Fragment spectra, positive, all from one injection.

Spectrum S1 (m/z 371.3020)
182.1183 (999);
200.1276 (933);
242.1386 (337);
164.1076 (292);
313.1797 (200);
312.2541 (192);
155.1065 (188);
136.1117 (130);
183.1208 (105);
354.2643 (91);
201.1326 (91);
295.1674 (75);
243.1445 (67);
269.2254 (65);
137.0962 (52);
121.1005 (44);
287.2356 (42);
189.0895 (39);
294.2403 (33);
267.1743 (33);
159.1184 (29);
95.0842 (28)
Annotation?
Candidate ion formulas, none certain: C19H39N4O3+ 0.15. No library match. Observed at 6.7 min.

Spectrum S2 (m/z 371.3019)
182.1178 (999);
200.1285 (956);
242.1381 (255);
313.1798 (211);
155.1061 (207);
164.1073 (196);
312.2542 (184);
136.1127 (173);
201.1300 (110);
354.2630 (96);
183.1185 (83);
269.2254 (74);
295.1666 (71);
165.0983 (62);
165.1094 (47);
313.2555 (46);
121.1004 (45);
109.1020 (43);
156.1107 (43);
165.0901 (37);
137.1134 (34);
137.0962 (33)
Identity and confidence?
By mass alone: 136.1127 C9H14N+. Candidate ion formulas, none certain: C19H39N4O3+ 0.18. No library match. Observed at 6.7 min.

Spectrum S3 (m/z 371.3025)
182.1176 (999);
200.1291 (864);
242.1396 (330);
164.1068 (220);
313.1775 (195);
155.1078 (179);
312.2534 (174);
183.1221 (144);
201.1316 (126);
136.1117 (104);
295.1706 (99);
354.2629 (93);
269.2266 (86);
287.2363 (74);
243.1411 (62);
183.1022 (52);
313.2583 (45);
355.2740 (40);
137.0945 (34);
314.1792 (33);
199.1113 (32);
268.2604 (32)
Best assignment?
Candidate ion formulas, none certain: C19H39N4O3+ 0.14. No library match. Observed at 6.6 min.

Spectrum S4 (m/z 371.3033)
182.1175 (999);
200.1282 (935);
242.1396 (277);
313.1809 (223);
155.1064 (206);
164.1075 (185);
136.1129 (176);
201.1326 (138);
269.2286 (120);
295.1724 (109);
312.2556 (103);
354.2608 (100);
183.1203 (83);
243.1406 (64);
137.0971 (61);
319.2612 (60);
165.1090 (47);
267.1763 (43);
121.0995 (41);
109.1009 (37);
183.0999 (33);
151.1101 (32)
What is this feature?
By mass alone: 136.1129 C9H14N+. Candidate ion formulas, none certain: C19H39N4O3+ 0.08. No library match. Observed at 6.6 min.

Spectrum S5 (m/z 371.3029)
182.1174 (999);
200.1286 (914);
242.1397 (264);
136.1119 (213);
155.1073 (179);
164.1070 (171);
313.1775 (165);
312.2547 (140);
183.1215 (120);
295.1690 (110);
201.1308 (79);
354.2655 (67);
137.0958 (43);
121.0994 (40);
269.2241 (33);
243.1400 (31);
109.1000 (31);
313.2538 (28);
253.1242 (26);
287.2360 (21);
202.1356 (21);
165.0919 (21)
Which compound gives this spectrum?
Candidate ion formulas, none certain: C19H39N4O3+ 0.15. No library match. Observed at 6.7 min.

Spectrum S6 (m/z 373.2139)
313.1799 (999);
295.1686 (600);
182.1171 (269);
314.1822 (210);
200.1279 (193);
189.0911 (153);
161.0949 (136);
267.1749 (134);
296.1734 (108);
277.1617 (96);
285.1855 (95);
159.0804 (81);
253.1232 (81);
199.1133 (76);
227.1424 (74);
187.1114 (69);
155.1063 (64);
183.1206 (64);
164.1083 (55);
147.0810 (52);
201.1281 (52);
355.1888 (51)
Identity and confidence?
Losses from the precursor: C6H6 to 295.1686. Candidate ion formulas, none certain: C18H33N2O4S+ 0.11. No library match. Observed at 6.5 min.

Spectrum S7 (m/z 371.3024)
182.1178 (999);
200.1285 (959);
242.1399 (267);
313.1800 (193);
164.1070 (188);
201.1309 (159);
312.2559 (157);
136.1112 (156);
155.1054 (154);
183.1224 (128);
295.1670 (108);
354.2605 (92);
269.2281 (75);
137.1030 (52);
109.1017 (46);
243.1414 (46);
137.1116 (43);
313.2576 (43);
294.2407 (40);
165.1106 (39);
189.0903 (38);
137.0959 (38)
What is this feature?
Candidate ion formulas, none certain: C19H39N4O3+ 0.11. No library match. Observed at 6.6 min.

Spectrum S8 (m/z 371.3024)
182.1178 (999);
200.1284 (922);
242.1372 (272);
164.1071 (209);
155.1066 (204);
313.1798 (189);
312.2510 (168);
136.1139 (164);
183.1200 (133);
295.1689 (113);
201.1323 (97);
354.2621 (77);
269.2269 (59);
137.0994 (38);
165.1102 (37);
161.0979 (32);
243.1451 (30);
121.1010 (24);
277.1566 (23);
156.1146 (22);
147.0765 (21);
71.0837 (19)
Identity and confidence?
Candidate ion formulas, none certain: C19H39N4O3+ 0.11. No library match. Observed at 6.7 min.

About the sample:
Source given for the study: eudicotyledons
Acquired on: Maxis II q-TOF
Preparation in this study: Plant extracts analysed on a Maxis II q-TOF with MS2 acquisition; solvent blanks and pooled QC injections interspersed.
Title: Various plant parts
